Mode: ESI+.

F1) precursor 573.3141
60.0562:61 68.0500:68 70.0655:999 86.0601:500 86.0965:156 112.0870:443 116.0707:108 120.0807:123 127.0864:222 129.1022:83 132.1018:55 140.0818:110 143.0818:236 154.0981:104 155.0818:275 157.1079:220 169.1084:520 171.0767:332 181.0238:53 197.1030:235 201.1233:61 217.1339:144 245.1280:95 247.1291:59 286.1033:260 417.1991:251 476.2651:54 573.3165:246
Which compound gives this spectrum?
Tentatively NC(N)=NCCCC(N)C(=O)NCC(=O)N1CCCC1C(=O)NC(Cc1ccccc1)C(=O)N1CCCC1C(=O)O or a related isomer (C27H40N8O6, [M+H]+). Estimated probability 0.52. tR 188 s.
Possible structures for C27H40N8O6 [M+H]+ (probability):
NC(N)=NCCCC(N)C(=O)NCC(=O)N1CCCC1C(=O)NC(Cc1ccccc1)C(=O)N1CCCC1C(=O)O 0.42
other 0.58
Fragment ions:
m/z 68.0500 C4H6N+
m/z 70.0655 C4H8N+
m/z 86.0601 C4H8NO+
m/z 86.0965 C5H12N+
m/z 112.0870 C5H10N3+
m/z 116.0707 C5H10NO2+
m/z 120.0807 C8H10N+
m/z 127.0864 C6H11N2O+
m/z 129.1022 C6H13N2O+
m/z 132.1018 C6H14NO2+
m/z 140.0818 C6H10N3O+
m/z 143.0818 C6H11N2O2+
m/z 154.0981 C7H12N3O+
m/z 155.0818 C7H11N2O2+
m/z 157.1079 C6H13N4O+
m/z 169.1084 C7H13N4O+
m/z 171.0767 C7H11N2O3+
m/z 181.0238 C7H5N2O4+
m/z 201.1233 C9H17N2O3+
m/z 217.1339 C13H17N2O+
m/z 245.1280 C14H17N2O2+
m/z 247.1291 C10H19N2O5+
m/z 286.1033 C11H16N3O6+
m/z 417.1991 C18H25N8O4+
m/z 573.3165 C27H41N8O6+ (precursor)

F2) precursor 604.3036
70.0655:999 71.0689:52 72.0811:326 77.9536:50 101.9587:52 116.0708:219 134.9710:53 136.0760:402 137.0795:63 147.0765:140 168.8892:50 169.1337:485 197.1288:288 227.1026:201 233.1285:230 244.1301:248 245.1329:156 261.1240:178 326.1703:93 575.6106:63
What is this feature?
Best ion formula, uncertain: C26H43N7NaO8+. Another ion of the same compound would help confirm this. Estimated probability 0.60. tR 189 s.
Fragment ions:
m/z 70.0655 C4H8N+
m/z 72.0811 C4H10N+
m/z 116.0708 C5H10NO2+
m/z 136.0760 C8H10NO+
m/z 147.0765 C5H11N2O3+
m/z 169.1337 C9H17N2O+
m/z 197.1288 C10H17N2O2+
m/z 233.1285 C13H17N2O2+

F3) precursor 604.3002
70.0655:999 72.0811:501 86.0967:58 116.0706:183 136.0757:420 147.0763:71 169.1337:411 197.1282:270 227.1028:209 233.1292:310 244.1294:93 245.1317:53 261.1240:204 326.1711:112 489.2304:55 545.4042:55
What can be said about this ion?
[M+H]+ of C29H41N5O9; probably beta-casochemotide-1, CC(C)C(NC(=O)C1CCCN1C(=O)C(N)Cc1ccc(O)cc1)C(=O)NC(CCC(=O)O)C(=O)N1CCCC1C(=O)O or a near isomer. Estimated probability 0.76. tR 190 s.
Possible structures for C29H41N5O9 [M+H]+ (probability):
beta-casochemotide-1, CC(C)C(NC(=O)C1CCCN1C(=O)C(N)Cc1ccc(O)cc1)C(=O)NC(CCC(=O)O)C(=O)N1CCCC1C(=O)O 0.76
other 0.24
Fragment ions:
m/z 70.0655 C4H8N+
m/z 72.0811 C4H10N+
m/z 86.0967 C5H12N+
m/z 116.0706 C5H10NO2+
m/z 136.0757 C8H10NO+
m/z 147.0763 C5H11N2O3+
m/z 169.1337 C9H17N2O+
m/z 197.1282 C10H17N2O2+
m/z 227.1028 C10H15N2O4+
m/z 233.1292 C13H17N2O2+
m/z 244.1294 C10H18N3O4+
m/z 245.1317 C19H17+
m/z 261.1240 C14H17N2O3+
m/z 326.1711 C15H24N3O5+

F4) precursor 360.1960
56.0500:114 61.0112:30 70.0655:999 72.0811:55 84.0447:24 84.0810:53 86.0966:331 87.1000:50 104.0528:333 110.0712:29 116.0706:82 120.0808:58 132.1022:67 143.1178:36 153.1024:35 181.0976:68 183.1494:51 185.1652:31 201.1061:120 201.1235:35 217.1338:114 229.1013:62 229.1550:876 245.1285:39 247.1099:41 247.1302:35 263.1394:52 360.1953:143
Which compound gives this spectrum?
Likely formula C16H29N3O4S ([M+H]+, ion C16H30N3O4S+). Likely class: Carboxylic acids and derivatives. Estimated probability 0.89. tR 191 s.
Possible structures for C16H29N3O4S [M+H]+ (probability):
Met-Pro-Leu, CSCCC(N)C(=O)N1CCCC1C(=O)NC(CC(C)C)C(=O)O 0.20
Met-Pro-Ile, CCC(C)C(NC(=O)C1CCCN1C(=O)C(N)CCSC)C(=O)O 0.17
other 0.63
Fragment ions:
m/z 56.0500 C3H6N+
m/z 70.0655 C4H8N+
m/z 72.0811 C4H10N+
m/z 84.0810 C5H10N+
m/z 86.0966 C5H12N+
m/z 104.0528 C4H10NS+
m/z 116.0706 C5H10NO2+
m/z 120.0808 C8H10N+
m/z 132.1022 C6H14NO2+
m/z 181.0976 C9H13N2O2+
m/z 183.1494 C10H19N2O+
m/z 201.1061 C9H17N2OS+
m/z 217.1338 C13H17N2O+
m/z 229.1013 C10H17N2O2S+
m/z 229.1550 C11H21N2O3+
m/z 263.1394 C14H19N2O3+
m/z 360.1953 C16H30N3O4S+ (precursor)

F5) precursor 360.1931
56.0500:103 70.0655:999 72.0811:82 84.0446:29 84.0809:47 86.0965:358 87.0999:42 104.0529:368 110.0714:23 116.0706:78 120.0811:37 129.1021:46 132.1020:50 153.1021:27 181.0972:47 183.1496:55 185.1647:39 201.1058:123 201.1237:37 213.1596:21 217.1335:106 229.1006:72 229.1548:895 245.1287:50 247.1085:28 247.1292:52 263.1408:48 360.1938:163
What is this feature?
Likely formula C16H29N3O4S ([M+H]+, ion C16H30N3O4S+). Estimated probability 0.89. tR 193 s.
Possible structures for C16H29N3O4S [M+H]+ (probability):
Met-Pro-Leu, CSCCC(N)C(=O)N1CCCC1C(=O)NC(CC(C)C)C(=O)O 0.20
Met-Pro-Ile, CCC(C)C(NC(=O)C1CCCN1C(=O)C(N)CCSC)C(=O)O 0.17
other 0.63
Fragment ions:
m/z 56.0500 C3H6N+
m/z 70.0655 C4H8N+
m/z 72.0811 C4H10N+
m/z 84.0809 C5H10N+
m/z 86.0965 C5H12N+
m/z 104.0529 C4H10NS+
m/z 116.0706 C5H10NO2+
m/z 129.1021 C6H13N2O+
m/z 132.1020 C6H14NO2+
m/z 181.0972 C9H13N2O2+
m/z 183.1496 C10H19N2O+
m/z 201.1058 C9H17N2OS+
m/z 217.1335 C13H17N2O+
m/z 229.1006 C10H17N2O2S+
m/z 229.1548 C11H21N2O3+
m/z 245.1287 C14H17N2O2+
m/z 360.1938 C16H30N3O4S+ (precursor)

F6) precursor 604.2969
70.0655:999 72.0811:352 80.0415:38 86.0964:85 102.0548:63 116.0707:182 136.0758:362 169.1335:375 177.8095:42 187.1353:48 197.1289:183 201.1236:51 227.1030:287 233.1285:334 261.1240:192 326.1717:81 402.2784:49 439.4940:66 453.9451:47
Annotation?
[M+H]+ of C29H41N5O9; probably beta-casochemotide-1, CC(C)C(NC(=O)C1CCCN1C(=O)C(N)Cc1ccc(O)cc1)C(=O)NC(CCC(=O)O)C(=O)N1CCCC1C(=O)O or a near isomer. Estimated probability 0.75. tR 193 s.
Possible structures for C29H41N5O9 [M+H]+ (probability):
beta-casochemotide-1, CC(C)C(NC(=O)C1CCCN1C(=O)C(N)Cc1ccc(O)cc1)C(=O)NC(CCC(=O)O)C(=O)N1CCCC1C(=O)O 0.75
other 0.25
Fragment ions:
m/z 70.0655 C4H8N+
m/z 72.0811 C4H10N+
m/z 86.0964 C5H12N+
m/z 102.0548 C4H8NO2+
m/z 116.0707 C5H10NO2+
m/z 136.0758 C8H10NO+
m/z 169.1335 C9H17N2O+
m/z 197.1289 C10H17N2O2+
m/z 201.1236 C9H17N2O3+
m/z 227.1030 C10H15N2O4+
m/z 233.1285 C13H17N2O2+
m/z 261.1240 C14H17N2O3+
m/z 326.1717 C15H24N3O5+

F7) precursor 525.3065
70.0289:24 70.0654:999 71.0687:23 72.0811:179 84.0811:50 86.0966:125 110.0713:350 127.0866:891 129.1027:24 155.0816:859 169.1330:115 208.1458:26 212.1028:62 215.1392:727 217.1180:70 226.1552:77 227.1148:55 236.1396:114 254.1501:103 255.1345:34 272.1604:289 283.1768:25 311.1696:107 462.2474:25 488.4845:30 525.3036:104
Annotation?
Best ion formula, uncertain: C24H41N6O7+. This scan alone may not settle the call. Estimated probability 0.70. tR 196 s.
Fragment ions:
m/z 70.0654 C4H8N+
m/z 72.0811 C4H10N+
m/z 84.0811 C5H10N+
m/z 86.0966 C5H12N+
m/z 110.0713 C5H8N3+
m/z 127.0866 C6H11N2O+
m/z 155.0816 C7H11N2O2+
m/z 169.1330 C9H17N2O+
m/z 212.1028 C9H14N3O3+
m/z 215.1392 C10H19N2O3+
m/z 217.1180 C9H17N2O4+
m/z 226.1552 C11H20N3O2+
m/z 227.1148 C9H15N4O3+
m/z 236.1396 C12H18N3O2+
m/z 254.1501 C12H20N3O3+
m/z 272.1604 C12H22N3O4+
m/z 525.3036 C24H41N6O7+ (precursor)

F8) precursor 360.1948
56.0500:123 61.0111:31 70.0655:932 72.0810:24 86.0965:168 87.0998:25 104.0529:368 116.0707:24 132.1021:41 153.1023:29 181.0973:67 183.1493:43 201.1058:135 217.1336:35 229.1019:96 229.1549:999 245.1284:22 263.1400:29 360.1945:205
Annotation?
Likely formula C16H29N3O4S ([M+H]+, ion C16H30N3O4S+). Likely class: Carboxylic acids and derivatives. Estimated probability 0.90. tR 198 s.
Possible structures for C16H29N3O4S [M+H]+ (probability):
Met-Pro-Leu, CSCCC(N)C(=O)N1CCCC1C(=O)NC(CC(C)C)C(=O)O 0.20
Met-Pro-Ile, CCC(C)C(NC(=O)C1CCCN1C(=O)C(N)CCSC)C(=O)O 0.17
other 0.63
Fragment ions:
m/z 56.0500 C3H6N+
m/z 70.0655 C4H8N+
m/z 86.0965 C5H12N+
m/z 104.0529 C4H10NS+
m/z 132.1021 C6H14NO2+
m/z 181.0973 C9H13N2O2+
m/z 183.1493 C10H19N2O+
m/z 201.1058 C9H17N2OS+
m/z 229.1549 C11H21N2O3+
m/z 360.1945 C16H30N3O4S+ (precursor)

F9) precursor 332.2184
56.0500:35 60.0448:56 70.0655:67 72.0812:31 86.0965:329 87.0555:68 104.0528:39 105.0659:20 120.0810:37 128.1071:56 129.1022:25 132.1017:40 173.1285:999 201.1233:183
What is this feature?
Tentatively Ser-Ile-Leu, CCC(C)C(NC(=O)C(N)CO)C(=O)NC(CC(C)C)C(=O)O or a related isomer (C15H29N3O5, [M+H]+). Estimated probability 0.51. tR 199 s.
Possible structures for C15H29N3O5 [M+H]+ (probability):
Ser-Ile-Ile, CCC(C)C(NC(=O)C(NC(=O)C(N)CO)C(C)CC)C(=O)O 0.16
Ser-Ile-Leu, CCC(C)C(NC(=O)C(N)CO)C(=O)NC(CC(C)C)C(=O)O 0.10
Ser-Leu-Leu, CC(C)CC(NC(=O)C(CC(C)C)NC(=O)C(N)CO)C(=O)O 0.04
Ser-Leu-Ile, CCC(C)C(NC(=O)C(CC(C)C)NC(=O)C(N)CO)C(=O)O 0.04
other 0.66
Fragment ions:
m/z 60.0448 C2H6NO+
m/z 70.0655 C4H8N+
m/z 86.0965 C5H12N+
m/z 87.0555 C3H7N2O+
m/z 128.1071 C7H14NO+
m/z 173.1285 C8H17N2O2+
m/z 201.1233 C9H17N2O3+

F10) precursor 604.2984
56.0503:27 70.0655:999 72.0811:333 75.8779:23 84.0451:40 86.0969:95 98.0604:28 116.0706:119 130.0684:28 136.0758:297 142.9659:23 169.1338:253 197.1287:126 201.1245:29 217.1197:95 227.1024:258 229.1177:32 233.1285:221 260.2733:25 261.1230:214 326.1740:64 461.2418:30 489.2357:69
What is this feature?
[M+H]+ of C29H41N5O9; probably beta-casochemotide-1, CC(C)C(NC(=O)C1CCCN1C(=O)C(N)Cc1ccc(O)cc1)C(=O)NC(CCC(=O)O)C(=O)N1CCCC1C(=O)O or a near isomer. Likely class: Polypeptides. Estimated probability 0.76. tR 200 s.
Possible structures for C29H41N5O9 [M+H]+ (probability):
beta-casochemotide-1, CC(C)C(NC(=O)C1CCCN1C(=O)C(N)Cc1ccc(O)cc1)C(=O)NC(CCC(=O)O)C(=O)N1CCCC1C(=O)O 0.76
other 0.24
Fragment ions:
m/z 70.0655 C4H8N+
m/z 72.0811 C4H10N+
m/z 86.0969 C5H12N+
m/z 116.0706 C5H10NO2+
m/z 136.0758 C8H10NO+
m/z 169.1338 C9H17N2O+
m/z 197.1287 C10H17N2O2+
m/z 227.1024 C10H15N2O4+
m/z 233.1285 C13H17N2O2+
m/z 261.1230 C14H17N2O3+
m/z 489.2357 C24H33N4O7+

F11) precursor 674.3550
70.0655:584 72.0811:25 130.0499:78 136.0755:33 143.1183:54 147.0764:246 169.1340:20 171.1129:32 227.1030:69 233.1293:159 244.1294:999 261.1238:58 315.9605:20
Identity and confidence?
Tentatively CC(N)C(=O)NC(C(=O)N1CCCC1C(=O)NC(Cc1ccc(O)cc1)C(=O)N1CCCC1C(=O)NC(CCC(N)=O)C(=O)O)C(C)C or a related isomer (C32H47N7O9, [M+H]+). Estimated probability 0.56. tR 201 s.
Possible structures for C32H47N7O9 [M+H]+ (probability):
CC(N)C(=O)NC(C(=O)N1CCCC1C(=O)NC(Cc1ccc(O)cc1)C(=O)N1CCCC1C(=O)NC(CCC(N)=O)C(=O)O)C(C)C 0.56
other 0.44
Fragment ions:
m/z 70.0655 C4H8N+
m/z 130.0499 C5H8NO3+
m/z 143.1183 C7H15N2O+
m/z 147.0764 C5H11N2O3+
m/z 233.1293 C13H17N2O2+
m/z 244.1294 C10H18N3O4+
m/z 261.1238 C14H17N2O3+

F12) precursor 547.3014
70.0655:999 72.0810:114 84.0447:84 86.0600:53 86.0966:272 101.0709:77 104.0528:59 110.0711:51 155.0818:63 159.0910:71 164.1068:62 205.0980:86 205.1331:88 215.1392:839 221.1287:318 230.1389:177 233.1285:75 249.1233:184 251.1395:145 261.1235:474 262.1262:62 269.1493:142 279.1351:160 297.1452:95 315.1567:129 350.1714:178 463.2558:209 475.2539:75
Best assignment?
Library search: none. Tentative formulas, best first: C29H43N2O8+, score 0.52. Under C29H43N2O8+: fragments: 315.1567 C14H23N2O6+, 297.1452 C14H21N2O5+, 279.1351 C14H19N2O4+, 269.1493 C13H21N2O4+, 261.1235 C14H17N2O3+, 251.1395 C13H19N2O3+, 249.1233 C13H17N2O3+, 233.1285 C13H17N2O2+, 230.1389 C11H20NO4+, 221.1287 C12H17N2O2+, 215.1392 C10H19N2O3+, 205.1331 C12H17N2O+, 205.0980 C11H13N2O2+, 164.1068 C10H14NO+, 159.0910 C10H11N2+, 155.0818 C7H11N2O2+, 101.0709 C4H9N2O+, 86.0966 C5H12N+, 86.0600 C4H8NO+, 84.0447 C4H6NO+, 72.0810 C4H10N+, 70.0655 C4H8N+. tR 203 s.

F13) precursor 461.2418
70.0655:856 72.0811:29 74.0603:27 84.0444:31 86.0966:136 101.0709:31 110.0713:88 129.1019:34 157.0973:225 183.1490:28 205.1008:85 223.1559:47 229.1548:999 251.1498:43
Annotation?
The ion is C20H37N4O6S+. This scan alone may not settle the call. Estimated probability 0.96. tR 203 s.
Fragment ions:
m/z 70.0655 C4H8N+
m/z 86.0966 C5H12N+
m/z 110.0713 C5H8N3+
m/z 157.0973 C7H13N2O2+
m/z 223.1559 C11H19N4O+
m/z 229.1548 C11H21N2O3+

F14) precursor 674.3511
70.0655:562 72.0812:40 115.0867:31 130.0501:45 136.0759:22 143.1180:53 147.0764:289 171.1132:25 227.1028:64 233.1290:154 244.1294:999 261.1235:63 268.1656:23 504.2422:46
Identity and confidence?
Tentatively CC(N)C(=O)NC(C(=O)N1CCCC1C(=O)NC(Cc1ccc(O)cc1)C(=O)N1CCCC1C(=O)NC(CCC(N)=O)C(=O)O)C(C)C or a related isomer (C32H47N7O9, [M+H]+). Estimated probability 0.56. tR 204 s.
Possible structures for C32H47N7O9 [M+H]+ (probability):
CC(N)C(=O)NC(C(=O)N1CCCC1C(=O)NC(Cc1ccc(O)cc1)C(=O)N1CCCC1C(=O)NC(CCC(N)=O)C(=O)O)C(C)C 0.56
other 0.44
Fragment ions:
m/z 70.0655 C4H8N+
m/z 130.0501 C5H8NO3+
m/z 143.1180 C7H15N2O+
m/z 147.0764 C5H11N2O3+
m/z 227.1028 C10H15N2O4+
m/z 233.1290 C13H17N2O2+
m/z 244.1294 C10H18N3O4+
m/z 261.1235 C14H17N2O3+
m/z 504.2422 C19H34N7O9+

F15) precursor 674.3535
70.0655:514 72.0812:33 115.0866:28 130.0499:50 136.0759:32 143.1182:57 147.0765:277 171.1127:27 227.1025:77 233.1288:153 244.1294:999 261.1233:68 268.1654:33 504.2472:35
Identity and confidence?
Tentatively CC(N)C(=O)NC(C(=O)N1CCCC1C(=O)NC(Cc1ccc(O)cc1)C(=O)N1CCCC1C(=O)NC(CCC(N)=O)C(=O)O)C(C)C or a related isomer (C32H47N7O9, [M+H]+). Estimated probability 0.56. tR 206 s.
Possible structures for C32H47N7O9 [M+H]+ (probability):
CC(N)C(=O)NC(C(=O)N1CCCC1C(=O)NC(Cc1ccc(O)cc1)C(=O)N1CCCC1C(=O)NC(CCC(N)=O)C(=O)O)C(C)C 0.56
other 0.44
Fragment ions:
m/z 70.0655 C4H8N+
m/z 130.0499 C5H8NO3+
m/z 143.1182 C7H15N2O+
m/z 147.0765 C5H11N2O3+
m/z 227.1025 C10H15N2O4+
m/z 233.1288 C13H17N2O2+
m/z 244.1294 C10H18N3O4+
m/z 261.1233 C14H17N2O3+

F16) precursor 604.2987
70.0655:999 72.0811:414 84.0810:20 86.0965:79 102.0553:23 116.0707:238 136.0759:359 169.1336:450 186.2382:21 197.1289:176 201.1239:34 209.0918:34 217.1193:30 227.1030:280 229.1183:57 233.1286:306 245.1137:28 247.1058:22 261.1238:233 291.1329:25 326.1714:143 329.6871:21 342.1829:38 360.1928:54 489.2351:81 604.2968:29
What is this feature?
[M+H]+ of C29H41N5O9; probably beta-casochemotide-1, CC(C)C(NC(=O)C1CCCN1C(=O)C(N)Cc1ccc(O)cc1)C(=O)NC(CCC(=O)O)C(=O)N1CCCC1C(=O)O or a near isomer. Likely class: Polypeptides. Estimated probability 0.77. tR 206 s.
Possible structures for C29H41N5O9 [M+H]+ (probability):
beta-casochemotide-1, CC(C)C(NC(=O)C1CCCN1C(=O)C(N)Cc1ccc(O)cc1)C(=O)NC(CCC(=O)O)C(=O)N1CCCC1C(=O)O 0.77
other 0.23
Fragment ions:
m/z 70.0655 C4H8N+
m/z 72.0811 C4H10N+
m/z 86.0965 C5H12N+
m/z 116.0707 C5H10NO2+
m/z 136.0759 C8H10NO+
m/z 169.1336 C9H17N2O+
m/z 197.1289 C10H17N2O2+
m/z 227.1030 C10H15N2O4+
m/z 229.1183 C10H17N2O4+
m/z 233.1286 C13H17N2O2+
m/z 261.1238 C14H17N2O3+
m/z 326.1714 C15H24N3O5+
m/z 360.1928 C19H26N3O4+
m/z 489.2351 C24H33N4O7+
m/z 604.2968 C29H42N5O9+ (precursor)

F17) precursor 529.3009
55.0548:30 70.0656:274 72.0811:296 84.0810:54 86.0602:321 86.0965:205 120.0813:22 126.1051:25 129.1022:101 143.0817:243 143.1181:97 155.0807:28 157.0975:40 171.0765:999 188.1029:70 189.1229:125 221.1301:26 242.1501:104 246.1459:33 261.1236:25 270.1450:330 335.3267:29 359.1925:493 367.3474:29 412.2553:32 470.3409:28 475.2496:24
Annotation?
Likely formula C23H40N6O8 ([M+H]+, ion C23H41N6O8+). Likely class: Carboxylic acids and derivatives. Estimated probability 0.90. tR 206 s.
Fragment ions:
m/z 70.0656 C4H8N+
m/z 72.0811 C4H10N+
m/z 84.0810 C5H10N+
m/z 86.0602 C4H8NO+
m/z 86.0965 C5H12N+
m/z 129.1022 C6H13N2O+
m/z 143.0817 C6H11N2O2+
m/z 143.1181 C7H15N2O+
m/z 157.0975 C7H13N2O2+
m/z 171.0765 C7H11N2O3+
m/z 188.1029 C7H14N3O3+
m/z 189.1229 C8H17N2O3+
m/z 242.1501 C11H20N3O3+
m/z 270.1450 C12H20N3O4+
m/z 359.1925 C15H27N4O6+

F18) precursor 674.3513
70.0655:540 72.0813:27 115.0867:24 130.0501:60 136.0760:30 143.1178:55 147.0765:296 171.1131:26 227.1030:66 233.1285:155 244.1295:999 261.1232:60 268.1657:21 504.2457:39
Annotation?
Tentatively CC(N)C(=O)NC(C(=O)N1CCCC1C(=O)NC(Cc1ccc(O)cc1)C(=O)N1CCCC1C(=O)NC(CCC(N)=O)C(=O)O)C(C)C or a related isomer (C32H47N7O9, [M+H]+). Estimated probability 0.56. tR 208 s.
Possible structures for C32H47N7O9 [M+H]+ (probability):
CC(N)C(=O)NC(C(=O)N1CCCC1C(=O)NC(Cc1ccc(O)cc1)C(=O)N1CCCC1C(=O)NC(CCC(N)=O)C(=O)O)C(C)C 0.56
other 0.44
Fragment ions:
m/z 70.0655 C4H8N+
m/z 130.0501 C5H8NO3+
m/z 143.1178 C7H15N2O+
m/z 147.0765 C5H11N2O3+
m/z 227.1030 C10H15N2O4+
m/z 233.1285 C13H17N2O2+
m/z 244.1295 C10H18N3O4+
m/z 261.1232 C14H17N2O3+

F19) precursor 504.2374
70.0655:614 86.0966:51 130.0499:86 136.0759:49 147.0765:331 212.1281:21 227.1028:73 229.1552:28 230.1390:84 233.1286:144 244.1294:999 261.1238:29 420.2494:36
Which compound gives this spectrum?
Best ion formula, uncertain: C22H38N3O8S+. Another ion of the same compound would help confirm this. Estimated probability 0.69. tR 208 s.
Fragment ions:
m/z 70.0655 C4H8N+
m/z 86.0966 C5H12N+
m/z 130.0499 C5H8NO3+
m/z 136.0759 C8H10NO+
m/z 147.0765 C5H11N2O3+
m/z 227.1028 C10H15N2O4+
m/z 230.1390 C11H20NO4+
m/z 233.1286 C13H17N2O2+
m/z 244.1294 C10H18N3O4+

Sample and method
MS platform: Q Exactive
Preparation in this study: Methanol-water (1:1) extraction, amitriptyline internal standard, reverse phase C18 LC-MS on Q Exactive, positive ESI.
Run type: medium control
Extract: methanol-water (1:1)
Setting: anaerobic
Medium: diluted BHI
Time: 12 h
Method: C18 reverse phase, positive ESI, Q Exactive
Treatment: phloretin
Study: Bacteroides thetaiotaomicron
Keywords: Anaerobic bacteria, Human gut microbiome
